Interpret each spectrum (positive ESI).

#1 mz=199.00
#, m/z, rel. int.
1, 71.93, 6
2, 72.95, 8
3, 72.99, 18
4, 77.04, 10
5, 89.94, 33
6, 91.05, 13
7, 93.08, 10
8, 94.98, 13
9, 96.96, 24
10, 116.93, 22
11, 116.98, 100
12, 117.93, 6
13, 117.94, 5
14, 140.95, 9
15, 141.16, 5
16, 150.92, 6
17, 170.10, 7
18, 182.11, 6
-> Likely inorganic or metal-containing ion. Eluted at 4.9 min.

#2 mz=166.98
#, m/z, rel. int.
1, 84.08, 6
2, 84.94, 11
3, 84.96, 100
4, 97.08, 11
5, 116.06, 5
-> Likely inorganic or metal-containing ion. Eluted at 10.6 min.

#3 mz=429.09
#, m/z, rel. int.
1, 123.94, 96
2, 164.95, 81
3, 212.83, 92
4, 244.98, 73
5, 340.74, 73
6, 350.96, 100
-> Likely inorganic or metal-containing ion. Eluted at 11.0 min.

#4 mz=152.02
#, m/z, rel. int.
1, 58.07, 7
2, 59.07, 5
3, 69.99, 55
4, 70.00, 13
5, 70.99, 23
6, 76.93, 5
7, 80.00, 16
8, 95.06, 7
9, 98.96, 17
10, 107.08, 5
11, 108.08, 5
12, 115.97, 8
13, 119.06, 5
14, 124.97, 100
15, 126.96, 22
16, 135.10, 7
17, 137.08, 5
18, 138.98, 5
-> Likely inorganic or metal-containing ion. Eluted at 12.1 min.

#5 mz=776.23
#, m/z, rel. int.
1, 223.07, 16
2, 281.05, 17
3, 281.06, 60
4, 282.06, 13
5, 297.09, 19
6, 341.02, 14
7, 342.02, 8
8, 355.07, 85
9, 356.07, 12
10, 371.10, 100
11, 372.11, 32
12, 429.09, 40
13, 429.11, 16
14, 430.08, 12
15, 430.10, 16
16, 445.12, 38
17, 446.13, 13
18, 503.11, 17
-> Likely siloxane background ion. A better scan would help confirm this. Eluted at 13.7 min.

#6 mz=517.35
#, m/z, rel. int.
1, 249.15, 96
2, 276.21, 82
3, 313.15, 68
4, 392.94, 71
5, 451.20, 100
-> Best ion formula, uncertain: C31H49O6+. Eluted at 14.3 min.

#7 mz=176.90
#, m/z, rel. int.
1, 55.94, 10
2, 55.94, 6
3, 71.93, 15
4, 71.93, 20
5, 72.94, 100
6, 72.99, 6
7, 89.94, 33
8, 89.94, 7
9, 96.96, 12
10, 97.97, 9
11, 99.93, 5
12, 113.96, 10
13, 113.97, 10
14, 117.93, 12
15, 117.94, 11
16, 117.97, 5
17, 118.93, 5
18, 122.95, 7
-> Likely inorganic or metal-containing ion. Eluted at 17.3 min.

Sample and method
Source given for the study: cover crops
Preparation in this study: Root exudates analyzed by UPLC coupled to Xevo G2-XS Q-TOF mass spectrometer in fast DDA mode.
Sample: material: root exudate
Study: CoverCrop RootExudates LCMS/MS DDA
Keywords: cover crops
Accession: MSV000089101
